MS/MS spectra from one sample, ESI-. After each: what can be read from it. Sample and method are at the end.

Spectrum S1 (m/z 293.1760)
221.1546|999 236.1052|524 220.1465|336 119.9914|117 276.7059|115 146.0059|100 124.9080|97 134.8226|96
Tentative formulas, best first: C17H25O4- (score 0.86, explains 59%). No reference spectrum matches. It comes off at 21.2 min. Energy setting: 35.

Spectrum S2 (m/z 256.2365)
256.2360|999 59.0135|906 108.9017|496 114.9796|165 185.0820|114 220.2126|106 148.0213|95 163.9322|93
Composition C16H31O2-; not identified further. What was isolated is the M+1 isotope of that ion. It comes off at 21.2 min. Energy setting: 35.

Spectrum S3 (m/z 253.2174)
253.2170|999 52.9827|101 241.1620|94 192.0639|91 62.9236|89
Best ion formula, uncertain: C16H29O2-. It comes off at 21.3 min. Energy setting: 35.

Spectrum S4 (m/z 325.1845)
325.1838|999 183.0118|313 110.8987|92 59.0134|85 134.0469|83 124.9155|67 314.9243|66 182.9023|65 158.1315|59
Best ion formula, uncertain: C18H29O3S-. It comes off at 21.3 min. Energy setting: 35.
Candidates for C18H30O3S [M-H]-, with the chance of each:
2-dodecylbenzenesulfonic acid, CCCCCCCCCCCCc1ccccc1S(=O)(=O)O: 27%
4-dodecan-3-ylbenzenesulfonic acid, CCCCCCCCCC(CC)c1ccc(S(=O)(=O)O)cc1: 8%
Dodecylbenzenesulfonic acid, CCCCCCCCCCCCc1ccc(S(=O)(=O)O)cc1: 6%
none of these: 59%
Fragment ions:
m/z 59.0134 C2H3O2-
m/z 183.0118 C8H7O3S-
m/z 325.1838 C18H29O3S- precursor

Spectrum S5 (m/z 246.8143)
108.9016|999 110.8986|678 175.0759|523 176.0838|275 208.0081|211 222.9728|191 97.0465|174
Reads as inorganic or metal-containing ion. This scan alone may not settle the call. The spectrum may be mixed. It comes off at 21.3 min. Energy setting: 35.

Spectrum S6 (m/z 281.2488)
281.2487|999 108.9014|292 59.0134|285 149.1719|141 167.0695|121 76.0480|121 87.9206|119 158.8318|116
Best ion formula, uncertain: C18H33O2-. This scan alone may not settle the call. It comes off at 21.3 min. Energy setting: 35.

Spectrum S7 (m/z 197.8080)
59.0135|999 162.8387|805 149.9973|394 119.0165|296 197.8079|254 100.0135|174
Reads as inorganic or metal-containing ion. This scan alone may not settle the call. It comes off at 21.3 min. Energy setting: 35.

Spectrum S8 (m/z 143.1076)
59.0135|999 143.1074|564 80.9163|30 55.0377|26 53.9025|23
Ion C8H15O2-, likely [M-H]- of C8H16O2; structure open. It comes off at 21.3 min. Energy setting: 35.
Candidates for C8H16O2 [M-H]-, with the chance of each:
Hexyl acetate, CCCCCCOC(C)=O: 25%
none of these: 75%
Fragment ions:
m/z 59.0135 C2H3O2-
m/z 143.1074 C8H15O2- precursor

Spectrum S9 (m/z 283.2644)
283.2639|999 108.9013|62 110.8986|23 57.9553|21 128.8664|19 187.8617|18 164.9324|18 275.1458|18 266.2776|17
Best ion formula, uncertain: C18H35O2-. It comes off at 21.3 min. Energy setting: 35.

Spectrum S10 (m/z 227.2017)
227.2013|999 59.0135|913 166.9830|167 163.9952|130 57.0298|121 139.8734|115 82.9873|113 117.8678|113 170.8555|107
Ion C14H27O2-, likely [M-H]- of C14H28O2; structure open. It comes off at 21.3 min. Energy setting: 35.
Fragment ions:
m/z 59.0135 C2H3O2-
m/z 227.2013 C14H27O2- precursor

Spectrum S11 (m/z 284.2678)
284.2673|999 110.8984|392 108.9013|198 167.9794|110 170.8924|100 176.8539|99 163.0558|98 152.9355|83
Best ion formula, uncertain: C18H35O2-. What was isolated is the M+1 isotope of that ion. It comes off at 21.3 min. Energy setting: 35.

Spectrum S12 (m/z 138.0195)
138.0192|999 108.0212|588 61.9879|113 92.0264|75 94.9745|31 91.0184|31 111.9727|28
Composition C6H4NO3-; not identified further. It comes off at 21.3 min. Energy setting: 35.

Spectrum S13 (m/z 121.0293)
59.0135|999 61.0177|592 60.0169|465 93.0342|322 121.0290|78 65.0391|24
Ion C7H5O2-, likely [M-H]- of C7H6O2; structure open. It comes off at 21.3 min. Energy setting: 35.

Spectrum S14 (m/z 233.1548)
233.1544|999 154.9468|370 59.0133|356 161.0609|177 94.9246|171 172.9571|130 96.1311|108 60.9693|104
Composition C15H21O2-; not identified further. This scan alone may not settle the call. It comes off at 21.3 min. Energy setting: 35.

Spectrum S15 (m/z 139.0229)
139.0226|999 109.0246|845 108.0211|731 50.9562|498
Composition C6H4NO3-; not identified further. What was isolated is the M+1 isotope of that ion. It comes off at 21.3 min. Energy setting: 35.

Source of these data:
Source: Vibrio cholerae
MS platform: Thermo Fusion Orbitrap
Study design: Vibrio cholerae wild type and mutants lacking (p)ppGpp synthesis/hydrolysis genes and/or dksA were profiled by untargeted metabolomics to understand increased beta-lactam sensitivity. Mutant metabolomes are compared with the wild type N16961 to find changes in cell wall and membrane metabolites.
Run details: material: bacterial cells; strain: N16961 background; method: hilic neg
Data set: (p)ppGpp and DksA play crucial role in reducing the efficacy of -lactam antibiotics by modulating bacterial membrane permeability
